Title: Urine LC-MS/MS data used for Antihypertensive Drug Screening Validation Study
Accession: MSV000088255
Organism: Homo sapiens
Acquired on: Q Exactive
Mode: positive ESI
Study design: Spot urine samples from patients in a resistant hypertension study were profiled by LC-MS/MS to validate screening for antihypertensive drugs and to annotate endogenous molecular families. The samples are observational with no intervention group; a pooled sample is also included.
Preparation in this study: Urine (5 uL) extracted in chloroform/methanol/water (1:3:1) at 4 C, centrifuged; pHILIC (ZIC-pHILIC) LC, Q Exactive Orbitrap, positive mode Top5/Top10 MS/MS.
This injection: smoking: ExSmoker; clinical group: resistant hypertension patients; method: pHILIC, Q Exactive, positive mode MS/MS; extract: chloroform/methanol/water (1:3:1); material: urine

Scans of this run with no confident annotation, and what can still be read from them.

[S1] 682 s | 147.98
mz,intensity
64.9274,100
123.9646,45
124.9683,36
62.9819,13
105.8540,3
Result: Reads as inorganic or metal-containing ion.

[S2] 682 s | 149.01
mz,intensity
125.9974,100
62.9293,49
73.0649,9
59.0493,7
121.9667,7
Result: Unassigned.

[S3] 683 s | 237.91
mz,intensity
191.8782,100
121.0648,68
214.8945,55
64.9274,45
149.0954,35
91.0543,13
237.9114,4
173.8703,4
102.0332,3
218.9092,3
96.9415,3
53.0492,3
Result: Reads as inorganic or metal-containing ion.

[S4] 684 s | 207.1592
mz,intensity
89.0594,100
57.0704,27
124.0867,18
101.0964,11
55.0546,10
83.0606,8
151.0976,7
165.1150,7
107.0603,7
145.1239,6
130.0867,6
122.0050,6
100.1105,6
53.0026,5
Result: Small ions: 151.0976 C7H11N4+, 124.0867 C6H10N3+, 107.0603 C6H7N2+, 101.0964 C6H13O+, 89.0594 C4H9O2+, 83.0606 C4H7N2+, 57.0704 C4H9+. Often a marker: 89.0594 (polyethylene glycol unit); isomers are possible.

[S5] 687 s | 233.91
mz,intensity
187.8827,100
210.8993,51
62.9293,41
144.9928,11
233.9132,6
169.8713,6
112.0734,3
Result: Reads as inorganic or metal-containing ion.

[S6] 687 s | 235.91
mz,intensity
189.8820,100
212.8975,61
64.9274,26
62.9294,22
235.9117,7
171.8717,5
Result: Reads as inorganic or metal-containing ion.

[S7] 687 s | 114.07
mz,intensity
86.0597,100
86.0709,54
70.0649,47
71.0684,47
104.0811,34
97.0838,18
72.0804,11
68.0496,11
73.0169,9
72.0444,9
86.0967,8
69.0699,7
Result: No confident match or formula.

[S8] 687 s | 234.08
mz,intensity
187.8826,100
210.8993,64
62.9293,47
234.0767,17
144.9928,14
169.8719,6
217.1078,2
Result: Reads as inorganic or metal-containing ion.

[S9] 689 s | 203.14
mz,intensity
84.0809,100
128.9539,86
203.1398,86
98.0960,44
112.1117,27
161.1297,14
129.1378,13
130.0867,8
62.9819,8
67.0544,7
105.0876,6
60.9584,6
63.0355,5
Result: Small ions: 130.0867 C6H12NO2+, 112.1117 C7H14N+, 98.0960 C6H12N+, 84.0809 C5H10N+, 67.0544 C5H7+. Often a marker: 84.0809 (lysine or pipecolate immonium); isomers are possible.

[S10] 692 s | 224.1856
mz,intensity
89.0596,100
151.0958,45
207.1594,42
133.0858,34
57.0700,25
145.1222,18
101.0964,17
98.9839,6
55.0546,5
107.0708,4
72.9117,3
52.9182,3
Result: Not annotated.

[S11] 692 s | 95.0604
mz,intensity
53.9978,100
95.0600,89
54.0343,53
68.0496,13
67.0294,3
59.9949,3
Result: Small ions: 68.0496 C4H6N+, 54.0343 C3H4N+.

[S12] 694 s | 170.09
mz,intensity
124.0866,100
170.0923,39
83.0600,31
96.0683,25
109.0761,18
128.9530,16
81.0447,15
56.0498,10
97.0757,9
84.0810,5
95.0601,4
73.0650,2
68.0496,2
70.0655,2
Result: Small ions: 56.0498 C3H6N+.

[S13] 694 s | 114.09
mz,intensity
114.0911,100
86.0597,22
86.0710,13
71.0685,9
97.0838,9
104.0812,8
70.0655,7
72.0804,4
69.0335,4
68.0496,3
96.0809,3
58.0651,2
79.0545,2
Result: Small ions: 96.0809 C6H10N+, 86.0710 C3H8N3+, 86.0597 C4H8NO+, 72.0804 C4H10N+, 70.0655 C4H8N+, 69.0335 C4H5O+, 68.0496 C4H6N+, 58.0651 C3H8N+. Often a marker: 70.0655 (proline immonium); isomers are possible.

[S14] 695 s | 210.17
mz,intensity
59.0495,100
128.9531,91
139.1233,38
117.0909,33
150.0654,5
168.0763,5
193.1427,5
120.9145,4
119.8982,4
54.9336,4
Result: Small ions: 139.1233 C8H15N2+.

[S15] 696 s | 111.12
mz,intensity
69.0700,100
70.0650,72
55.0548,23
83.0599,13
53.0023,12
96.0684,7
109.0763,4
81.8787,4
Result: No confident match or formula.

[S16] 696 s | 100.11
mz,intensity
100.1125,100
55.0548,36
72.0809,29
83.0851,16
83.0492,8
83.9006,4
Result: Small ions: 83.0851 C6H11+.

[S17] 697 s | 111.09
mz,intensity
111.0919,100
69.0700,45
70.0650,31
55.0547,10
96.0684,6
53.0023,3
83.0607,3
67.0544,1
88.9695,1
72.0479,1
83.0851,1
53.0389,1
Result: Small ions: 83.0607 C4H7N2+, 70.0650 C4H8N+, 69.0700 C5H9+. Often a marker: 70.0650 (proline immonium); isomers are possible.

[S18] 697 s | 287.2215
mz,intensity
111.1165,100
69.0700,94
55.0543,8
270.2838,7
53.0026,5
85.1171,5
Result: Small ions: 111.1165 C8H15+, 69.0700 C5H9+, 55.0543 C4H7+.

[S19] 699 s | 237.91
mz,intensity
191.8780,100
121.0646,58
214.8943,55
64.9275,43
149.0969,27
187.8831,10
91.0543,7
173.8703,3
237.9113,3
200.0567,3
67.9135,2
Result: Reads as inorganic or metal-containing ion.

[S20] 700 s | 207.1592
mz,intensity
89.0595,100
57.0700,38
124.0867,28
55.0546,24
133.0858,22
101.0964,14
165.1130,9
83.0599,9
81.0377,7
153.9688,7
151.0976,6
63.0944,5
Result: Small ions: 151.0976 C7H11N4+, 133.0858 C6H13O3+, 124.0867 C6H10N3+, 101.0964 C6H13O+, 89.0595 C4H9O2+, 83.0599 C4H7N2+, 57.0700 C4H9+. Often a marker: 133.0858 (polyethylene glycol unit), 89.0595 (polyethylene glycol unit); isomers are possible.

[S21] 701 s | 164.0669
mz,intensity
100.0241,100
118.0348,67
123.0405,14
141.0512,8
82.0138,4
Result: Likely magnesium adduct ion: MgC6H10N3O+.

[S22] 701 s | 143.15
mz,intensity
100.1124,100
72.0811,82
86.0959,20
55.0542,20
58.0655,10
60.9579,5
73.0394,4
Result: The ion at 72.0811 would be the monomer if this is a proton-bound dimer.

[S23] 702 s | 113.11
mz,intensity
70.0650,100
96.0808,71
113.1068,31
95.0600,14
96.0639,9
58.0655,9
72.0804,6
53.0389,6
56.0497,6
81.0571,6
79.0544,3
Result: Unassigned.

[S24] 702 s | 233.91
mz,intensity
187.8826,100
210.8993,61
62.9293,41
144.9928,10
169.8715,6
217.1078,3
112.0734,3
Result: Reads as inorganic or metal-containing ion.

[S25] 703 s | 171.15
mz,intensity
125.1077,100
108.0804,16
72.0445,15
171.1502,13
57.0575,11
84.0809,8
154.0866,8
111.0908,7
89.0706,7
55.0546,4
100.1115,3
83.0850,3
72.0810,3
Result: Small ions: 125.1077 C7H13N2+, 89.0706 C3H9N2O+, 84.0809 C5H10N+, 72.0445 C3H6NO+.

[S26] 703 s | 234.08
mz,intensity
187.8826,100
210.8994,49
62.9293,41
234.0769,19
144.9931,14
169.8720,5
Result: Reads as inorganic or metal-containing ion.

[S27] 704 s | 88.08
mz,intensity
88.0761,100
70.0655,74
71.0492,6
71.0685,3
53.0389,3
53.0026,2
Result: Unassigned.

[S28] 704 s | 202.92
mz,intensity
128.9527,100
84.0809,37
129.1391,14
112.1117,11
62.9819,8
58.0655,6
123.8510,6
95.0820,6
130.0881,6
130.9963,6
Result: No annotation.

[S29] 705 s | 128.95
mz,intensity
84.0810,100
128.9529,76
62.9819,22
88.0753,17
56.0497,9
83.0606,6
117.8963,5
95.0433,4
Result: No annotation.
